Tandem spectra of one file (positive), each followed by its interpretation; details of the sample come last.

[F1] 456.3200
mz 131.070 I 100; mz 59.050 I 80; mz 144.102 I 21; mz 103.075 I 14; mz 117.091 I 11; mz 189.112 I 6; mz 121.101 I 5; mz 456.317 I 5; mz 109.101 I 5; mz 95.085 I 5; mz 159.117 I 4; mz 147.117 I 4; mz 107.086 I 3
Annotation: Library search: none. No confident formula. Low-mass fragments fit 144.102 C7H14NO2+, 131.070 C6H11O3+, 121.101 C9H13+, 117.091 C6H13O2+, 103.075 C5H11O2+, 59.050 C3H7O+. Eluted at 4.2 min.

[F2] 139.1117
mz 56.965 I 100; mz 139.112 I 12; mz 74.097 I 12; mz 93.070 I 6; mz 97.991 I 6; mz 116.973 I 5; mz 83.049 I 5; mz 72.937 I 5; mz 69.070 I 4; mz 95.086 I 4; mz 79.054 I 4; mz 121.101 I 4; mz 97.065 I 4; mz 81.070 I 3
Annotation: Composition C9H15O+; not identified further. Much of the strong signal is not assigned to this ion. Eluted at 4.2 min.

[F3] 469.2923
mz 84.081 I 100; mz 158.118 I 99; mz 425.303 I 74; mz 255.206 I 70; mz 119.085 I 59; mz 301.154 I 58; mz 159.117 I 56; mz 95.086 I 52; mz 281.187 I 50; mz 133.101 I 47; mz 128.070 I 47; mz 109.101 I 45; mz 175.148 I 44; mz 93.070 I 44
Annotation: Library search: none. No confident formula. Precursor loses CO2 to 425.303. Low-mass fragments fit 159.117 C12H15+, 158.118 C8H16NO2+, 133.101 C10H13+, 128.070 C6H10NO2+, 119.085 C9H11+, 109.101 C8H13+, 95.086 C7H11+, 93.070 C7H9+, 84.081 C5H10N+. Commonly read as 84.081 (lysine or pipecolate immonium), though other structures fit. Eluted at 4.3 min.

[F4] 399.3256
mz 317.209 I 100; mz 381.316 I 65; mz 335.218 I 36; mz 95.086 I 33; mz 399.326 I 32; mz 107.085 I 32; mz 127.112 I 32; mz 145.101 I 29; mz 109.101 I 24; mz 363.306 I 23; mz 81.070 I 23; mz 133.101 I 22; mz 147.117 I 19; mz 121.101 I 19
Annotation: Composition C27H43O2+; not identified further. Likely class: Steroids and steroid derivatives. Eluted at 4.4 min.
Possible structures for C27H44O3 [M+H-H2O]+ (probability): Secalciferol, C=C1CCC(O)CC1=CC=C1CCCC2(C)C1CCC2C(C)CCC(O)C(C)(C)O: 11% | not listed: 89%
Peak formulas, by exact mass: 399.326 = C27H43O2+ (precursor) | 381.316 = C27H41O+ | 363.306 = C27H39+ | 147.117 = C11H15+ | 145.101 = C11H13+ | 133.101 = C10H13+ | 127.112 = C8H15O+ | 121.101 = C9H13+ | 109.101 = C8H13+ | 107.085 = C8H11+ | 95.086 = C7H11+ | 81.070 = C6H9+

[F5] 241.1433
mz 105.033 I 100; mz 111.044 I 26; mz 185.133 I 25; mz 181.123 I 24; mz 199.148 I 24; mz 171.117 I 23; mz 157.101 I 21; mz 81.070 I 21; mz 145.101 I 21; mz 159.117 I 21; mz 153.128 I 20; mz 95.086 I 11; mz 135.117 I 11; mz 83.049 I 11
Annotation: Likely formula C13H20O4 ([M+H]+, ion C13H21O4+). Eluted at 4.3 min.
Peak formulas, by exact mass: 181.123 = C11H17O2+ | 159.117 = C12H15+ | 157.101 = C12H13+ | 153.128 = C10H17O+ | 145.101 = C11H13+ | 135.117 = C10H15+ | 111.044 = C6H7O2+ | 105.033 = C7H5O+ | 95.086 = C7H11+ | 83.049 = C5H7O+ | 81.070 = C6H9+

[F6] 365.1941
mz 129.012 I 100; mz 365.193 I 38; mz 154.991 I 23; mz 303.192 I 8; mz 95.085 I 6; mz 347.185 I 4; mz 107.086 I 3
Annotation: Ion formula probably C20H29O6+. This scan alone may not settle the call. Much of the strong signal is not assigned to this ion. Eluted at 4.4 min.

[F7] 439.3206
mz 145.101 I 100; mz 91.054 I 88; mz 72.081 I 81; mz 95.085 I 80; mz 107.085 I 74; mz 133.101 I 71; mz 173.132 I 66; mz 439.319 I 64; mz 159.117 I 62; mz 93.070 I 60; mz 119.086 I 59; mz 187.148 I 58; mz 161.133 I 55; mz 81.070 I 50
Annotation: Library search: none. No confident formula. Low-mass fragments fit 173.132 C13H17+, 161.133 C12H17+, 159.117 C12H15+, 145.101 C11H13+, 133.101 C10H13+, 119.086 C9H11+, 107.085 C8H11+, 95.085 C7H11+, 93.070 C7H9+, 91.054 C7H7+, 81.070 C6H9+, 72.081 C4H10N+. Commonly read as 91.054 (benzyl or tropylium), though other structures fit. Eluted at 4.5 min.

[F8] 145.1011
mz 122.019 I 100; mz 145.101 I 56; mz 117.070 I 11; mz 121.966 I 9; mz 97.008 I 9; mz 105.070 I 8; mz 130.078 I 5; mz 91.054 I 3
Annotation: Composition C11H13+; not identified further. Much of the strong signal is not assigned to this ion. Eluted at 4.5 min.

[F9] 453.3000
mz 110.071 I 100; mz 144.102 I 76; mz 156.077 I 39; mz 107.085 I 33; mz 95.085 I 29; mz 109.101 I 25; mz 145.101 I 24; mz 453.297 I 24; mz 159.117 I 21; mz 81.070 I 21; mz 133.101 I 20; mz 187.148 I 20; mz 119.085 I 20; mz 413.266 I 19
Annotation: Ion formula probably C29H41O4+. This scan alone may not settle the call. Eluted at 4.3 min.
Peak formulas, by exact mass: 453.297 = C29H41O4+ (precursor) | 187.148 = C14H19+ | 159.117 = C12H15+ | 145.101 = C11H13+ | 133.101 = C10H13+ | 119.085 = C9H11+ | 109.101 = C8H13+ | 107.085 = C8H11+ | 95.085 = C7H11+ | 81.070 = C6H9+

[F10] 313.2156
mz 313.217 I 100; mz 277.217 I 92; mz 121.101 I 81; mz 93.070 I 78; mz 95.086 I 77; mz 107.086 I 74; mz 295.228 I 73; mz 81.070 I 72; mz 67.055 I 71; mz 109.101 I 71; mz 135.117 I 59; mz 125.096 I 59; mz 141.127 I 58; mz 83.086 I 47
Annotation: Composition C21H29O2+; not identified further. Eluted at 4.2 min.
Peak formulas, by exact mass: 313.217 = C21H29O2+ (precursor) | 141.127 = C9H17O+ | 135.117 = C10H15+ | 125.096 = C8H13O+ | 121.101 = C9H13+ | 109.101 = C8H13+ | 107.086 = C8H11+ | 95.086 = C7H11+ | 93.070 = C7H9+ | 83.086 = C6H11+ | 81.070 = C6H9+ | 67.055 = C5H7+

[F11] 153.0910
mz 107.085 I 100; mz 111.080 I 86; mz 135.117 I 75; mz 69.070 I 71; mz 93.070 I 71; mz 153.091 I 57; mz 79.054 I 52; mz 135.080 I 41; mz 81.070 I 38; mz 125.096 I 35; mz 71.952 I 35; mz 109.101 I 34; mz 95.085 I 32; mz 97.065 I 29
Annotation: Likely formula C9H12O2 ([M+H]+, ion C9H13O2+). Eluted at 4.1 min.
Possible structures for C9H12O2 [M+H]+ (probability): 2-Propenyl 2,4-hexadienoate, C=CCOC(=O)C=CC=CC: 7% | [(2Z,4Z)-hepta-2,4,6-trienyl] acetate, C=CC=CC=CCOC(C)=O: 4% | not listed: 89%
Peak formulas, by exact mass: 153.091 = C9H13O2+ (precursor) | 135.080 = C9H11O+ | 125.096 = C8H13O+ | 111.080 = C7H11O+ | 109.101 = C8H13+ | 107.085 = C8H11+ | 97.065 = C6H9O+ | 95.085 = C7H11+ | 93.070 = C7H9+ | 81.070 = C6H9+ | 79.054 = C6H7+ | 69.070 = C5H9+

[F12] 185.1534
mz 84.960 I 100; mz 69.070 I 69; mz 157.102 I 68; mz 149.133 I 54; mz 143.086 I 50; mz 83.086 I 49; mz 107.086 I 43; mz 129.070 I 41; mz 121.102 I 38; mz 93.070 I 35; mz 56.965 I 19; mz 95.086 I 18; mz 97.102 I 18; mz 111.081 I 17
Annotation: Likely formula C11H20O2 ([M+H]+, ion C11H21O2+). Eluted at 4.4 min.
Peak formulas, by exact mass: 149.133 = C11H17+ | 121.102 = C9H13+ | 111.081 = C7H11O+ | 107.086 = C8H11+ | 97.102 = C7H13+ | 95.086 = C7H11+ | 93.070 = C7H9+ | 83.086 = C6H11+ | 69.070 = C5H9+

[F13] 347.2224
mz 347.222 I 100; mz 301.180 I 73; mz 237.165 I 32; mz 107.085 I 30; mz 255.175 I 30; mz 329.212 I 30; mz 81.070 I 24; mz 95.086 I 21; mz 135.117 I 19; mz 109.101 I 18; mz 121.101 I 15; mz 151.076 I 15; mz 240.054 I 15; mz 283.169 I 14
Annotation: Likely formula C21H30O4 ([M+H]+, ion C21H31O4+). Eluted at 4.4 min.
Possible structures for C21H32O5 [M+H-H2O]+ (probability): Tetrahydrocortisone, CC12CCC(O)CC1CCC1C2C(=O)CC2(C)C1CCC2(O)C(=O)CO: 19% | not listed: 81%
Peak formulas, by exact mass: 347.222 = C21H31O4+ (precursor) | 329.212 = C21H29O3+ | 301.180 = C19H25O3+ | 283.169 = C19H23O2+ | 255.175 = C18H23O+ | 151.076 = C9H11O2+ | 135.117 = C10H15+ | 121.101 = C9H13+ | 109.101 = C8H13+ | 107.085 = C8H11+ | 95.086 = C7H11+ | 81.070 = C6H9+

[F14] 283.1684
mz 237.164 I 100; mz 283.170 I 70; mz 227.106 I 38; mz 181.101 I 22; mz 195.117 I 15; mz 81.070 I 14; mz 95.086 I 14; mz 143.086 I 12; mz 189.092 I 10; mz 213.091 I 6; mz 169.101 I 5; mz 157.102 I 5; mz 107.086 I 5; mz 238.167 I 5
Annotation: Ion formula probably C19H23O2+. Eluted at 4.4 min.
Peak formulas, by exact mass: 283.170 = C19H23O2+ (precursor) | 237.164 = C18H21+ | 227.106 = C15H15O2+ | 213.091 = C14H13O2+ | 195.117 = C15H15+ | 181.101 = C14H13+ | 169.101 = C13H13+ | 157.102 = C12H13+ | 143.086 = C11H11+ | 107.086 = C8H11+ | 95.086 = C7H11+ | 81.070 = C6H9+

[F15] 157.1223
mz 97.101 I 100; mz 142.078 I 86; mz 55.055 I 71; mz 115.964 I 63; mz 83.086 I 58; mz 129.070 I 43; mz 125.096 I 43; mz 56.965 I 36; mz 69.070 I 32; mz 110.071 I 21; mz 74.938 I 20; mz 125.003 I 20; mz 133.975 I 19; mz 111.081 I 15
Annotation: Ion formula probably C9H17O2+. Eluted at 4.1 min.
Peak formulas, by exact mass: 125.096 = C8H13O+ | 111.081 = C7H11O+ | 97.101 = C7H13+ | 83.086 = C6H11+ | 69.070 = C5H9+ | 55.055 = C4H7+

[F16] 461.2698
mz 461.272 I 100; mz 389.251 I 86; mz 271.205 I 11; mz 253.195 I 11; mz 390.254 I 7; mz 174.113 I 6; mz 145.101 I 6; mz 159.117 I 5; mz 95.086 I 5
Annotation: Ion formula probably C21H42NaO9+. Another ion of the same compound would help confirm this. Eluted at 4.3 min.
Peak formulas, by exact mass: 461.272 = C21H42NaO9+ (precursor) | 389.251 = C18H38NaO7+ | 271.205 = C19H27O+ | 253.195 = C19H25+ | 159.117 = C12H15+ | 145.101 = C11H13+ | 95.086 = C7H11+

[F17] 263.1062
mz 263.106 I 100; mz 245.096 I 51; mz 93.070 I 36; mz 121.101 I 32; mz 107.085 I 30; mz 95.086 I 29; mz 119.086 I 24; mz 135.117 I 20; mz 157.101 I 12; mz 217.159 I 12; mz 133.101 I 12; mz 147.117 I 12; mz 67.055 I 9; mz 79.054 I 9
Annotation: Composition C18H15O2+; not identified further. Eluted at 4.3 min.

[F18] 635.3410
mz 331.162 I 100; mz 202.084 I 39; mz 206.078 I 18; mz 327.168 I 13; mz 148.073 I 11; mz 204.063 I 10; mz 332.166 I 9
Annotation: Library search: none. Ranked ion formulas (unconfirmed): C33H48N4NaO7+ (93% of fragment height). Eluted at 4.4 min.

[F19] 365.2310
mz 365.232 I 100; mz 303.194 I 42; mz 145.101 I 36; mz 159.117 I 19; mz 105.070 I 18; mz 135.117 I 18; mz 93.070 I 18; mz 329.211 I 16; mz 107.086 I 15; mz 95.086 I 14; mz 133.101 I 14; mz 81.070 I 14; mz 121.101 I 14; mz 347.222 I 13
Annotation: Ion formula probably C21H33O5+. Eluted at 4.4 min.
Possible structures for C21H32O5 [M+H]+ (probability): Tetrahydrocortisone, CC12CCC(O)CC1CCC1C2C(=O)CC2(C)C1CCC2(O)C(=O)CO: 10% | not listed: 90%
Peak formulas, by exact mass: 365.232 = C21H33O5+ (precursor) | 347.222 = C21H31O4+ | 329.211 = C21H29O3+ | 159.117 = C12H15+ | 145.101 = C11H13+ | 135.117 = C10H15+ | 133.101 = C10H13+ | 121.101 = C9H13+ | 107.086 = C8H11+ | 105.070 = C8H9+ | 95.086 = C7H11+ | 93.070 = C7H9+ | 81.070 = C6H9+

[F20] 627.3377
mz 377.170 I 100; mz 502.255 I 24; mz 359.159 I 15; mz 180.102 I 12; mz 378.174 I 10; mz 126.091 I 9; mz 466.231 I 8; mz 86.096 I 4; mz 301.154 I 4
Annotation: Ion formula probably C33H47N4O8+. Eluted at 4.3 min.
Peak formulas, by exact mass: 502.255 = C26H36N3O7+ | 377.170 = C19H25N2O6+ | 359.159 = C19H23N2O5+ | 180.102 = C10H14NO2+ | 126.091 = C7H12NO+ | 86.096 = C5H12N+

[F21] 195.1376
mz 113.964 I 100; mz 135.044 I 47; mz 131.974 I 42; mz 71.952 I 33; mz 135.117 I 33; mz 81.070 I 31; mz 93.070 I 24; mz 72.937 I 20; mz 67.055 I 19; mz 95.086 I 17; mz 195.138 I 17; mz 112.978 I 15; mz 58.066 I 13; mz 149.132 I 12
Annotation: Likely formula C12H18O2 ([M+H]+, ion C12H19O2+). Eluted at 4.5 min.

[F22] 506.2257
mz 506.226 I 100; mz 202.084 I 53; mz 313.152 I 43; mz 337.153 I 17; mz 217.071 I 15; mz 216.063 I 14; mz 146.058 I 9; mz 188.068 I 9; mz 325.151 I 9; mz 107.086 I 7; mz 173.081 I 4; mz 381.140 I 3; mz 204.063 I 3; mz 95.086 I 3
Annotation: Likely formula C26H33N3O6 ([M+Na]+, ion C26H33N3NaO6+). Eluted at 4.2 min.
Peak formulas, by exact mass: 506.226 = C26H33N3NaO6+ (precursor) | 337.153 = C18H22N2NaO3+ | 325.151 = C17H22N2NaO3+ | 313.152 = C16H22N2NaO3+ | 217.071 = C9H13O6+ | 216.063 = C10H11NNaO3+ | 204.063 = C9H11NNaO3+ | 202.084 = C10H13NNaO2+ | 188.068 = C9H11NNaO2+ | 173.081 = C8H13O4+ | 146.058 = C7H9NNaO+ | 107.086 = C8H11+ | 95.086 = C7H11+

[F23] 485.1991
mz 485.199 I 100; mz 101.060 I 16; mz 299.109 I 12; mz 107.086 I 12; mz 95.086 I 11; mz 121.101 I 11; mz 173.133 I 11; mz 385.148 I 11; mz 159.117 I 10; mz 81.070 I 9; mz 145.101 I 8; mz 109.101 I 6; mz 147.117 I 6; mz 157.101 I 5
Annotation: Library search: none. Ranked ion formulas (unconfirmed): C27H33O6S+ (97% of fragment height); C21H34NaO11+ (97% of fragment height). Low-mass fragments fit 173.133 C13H17+, 159.117 C12H15+, 157.101 C12H13+, 147.117 C11H15+, 145.101 C11H13+, 121.101 C9H13+, 109.101 C8H13+, 107.086 C8H11+, 101.060 C5H9O2+, 95.086 C7H11+, 81.070 C6H9+. Eluted at 4.5 min.

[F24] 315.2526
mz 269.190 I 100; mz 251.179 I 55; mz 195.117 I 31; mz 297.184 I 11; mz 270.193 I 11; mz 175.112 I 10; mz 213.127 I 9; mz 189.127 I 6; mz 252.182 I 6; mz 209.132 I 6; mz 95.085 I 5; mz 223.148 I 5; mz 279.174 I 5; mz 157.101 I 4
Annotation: Ion formula probably C18H35O4+. Another ion of the same compound would help confirm this. Much of the strong signal is not assigned to this ion. Eluted at 4.4 min.

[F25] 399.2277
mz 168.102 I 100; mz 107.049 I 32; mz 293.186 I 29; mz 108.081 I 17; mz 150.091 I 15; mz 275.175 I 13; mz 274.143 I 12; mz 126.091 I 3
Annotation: Likely formula C23H30N2O4 ([M+H]+, ion C23H31N2O4+). Eluted at 4.3 min.
Peak formulas, by exact mass: 293.186 = C16H25N2O3+ | 275.175 = C16H23N2O2+ | 274.143 = C16H20NO3+ | 168.102 = C9H14NO2+ | 150.091 = C9H12NO+ | 108.081 = C7H10N+ | 107.049 = C7H7O+

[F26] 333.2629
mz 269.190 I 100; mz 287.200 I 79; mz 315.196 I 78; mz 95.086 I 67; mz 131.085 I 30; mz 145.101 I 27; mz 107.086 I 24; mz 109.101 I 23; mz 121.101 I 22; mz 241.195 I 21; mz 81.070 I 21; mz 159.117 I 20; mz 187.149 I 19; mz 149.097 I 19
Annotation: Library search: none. No confident formula. Low-mass fragments fit 145.101 C11H13+, 131.085 C10H11+, 121.101 C9H13+, 109.101 C8H13+, 107.086 C8H11+, 95.086 C7H11+, 81.070 C6H9+. Eluted at 4.4 min.

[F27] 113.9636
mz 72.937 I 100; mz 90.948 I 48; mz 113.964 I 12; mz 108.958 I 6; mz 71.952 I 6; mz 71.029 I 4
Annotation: Probably not a sample metabolite as such: iron adduct ion, FeC2H4NO+. Eluted at 4.4 min.

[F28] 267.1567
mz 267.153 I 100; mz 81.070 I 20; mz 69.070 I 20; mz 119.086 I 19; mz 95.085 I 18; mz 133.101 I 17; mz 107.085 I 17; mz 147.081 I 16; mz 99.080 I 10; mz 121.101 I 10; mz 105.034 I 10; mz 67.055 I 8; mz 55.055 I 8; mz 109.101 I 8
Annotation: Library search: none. No confident formula. Low-mass fragments fit 109.101 C8H13+, 99.080 C6H11O+, 95.085 C7H11+, 81.070 C6H9+, 69.070 C5H9+, 67.055 C5H7+, 55.055 C4H7+. Eluted at 4.3 min.

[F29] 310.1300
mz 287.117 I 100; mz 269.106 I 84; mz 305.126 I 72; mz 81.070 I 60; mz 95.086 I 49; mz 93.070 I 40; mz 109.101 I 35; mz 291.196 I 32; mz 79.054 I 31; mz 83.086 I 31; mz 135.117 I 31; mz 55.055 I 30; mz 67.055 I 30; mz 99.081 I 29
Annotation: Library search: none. No confident formula. Low-mass fragments fit 135.117 C10H15+, 109.101 C8H13+, 99.081 C6H11O+, 95.086 C7H11+, 93.070 C7H9+, 83.086 C6H11+, 81.070 C6H9+, 79.054 C6H7+, 67.055 C5H7+, 55.055 C4H7+. Eluted at 4.4 min.

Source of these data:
Sample origin: Mus musculus
Mass spectrometer: Q Exactive
Study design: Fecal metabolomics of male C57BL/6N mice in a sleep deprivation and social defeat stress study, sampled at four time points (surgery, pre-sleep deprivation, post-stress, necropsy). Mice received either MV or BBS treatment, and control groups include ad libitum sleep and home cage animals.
Extract: methanol-water (1:1)
Latitude and longitude as deposited: 42.06 N, 87.67 W
Treatment: BBS (control)
Time: surgery
Material: stool
Sleep: ad libitum
Strain: C57BL/6N
Method: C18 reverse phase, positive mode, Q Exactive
Project: ONR Primary - Stool
Accession: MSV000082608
